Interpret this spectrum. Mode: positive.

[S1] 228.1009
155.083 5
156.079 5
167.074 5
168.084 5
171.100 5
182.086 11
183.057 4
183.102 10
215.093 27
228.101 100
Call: Likely formula C14H13NO2 ([M+H]+, ion C14H14NO2+). (p = 0.71). tR 140 s.
Assigned peaks: m/z 156.079 C11H10N+; m/z 228.101 precursor

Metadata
Source given for the study: animalia
Mass spectrometer: maXis
Preparation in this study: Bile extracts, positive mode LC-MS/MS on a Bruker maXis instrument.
Method: positive mode LC-MS/MS, maXis
Material: bile
Study: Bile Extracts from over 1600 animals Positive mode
Keywords: Bile Acids, Animals, Bile Salts
Accession: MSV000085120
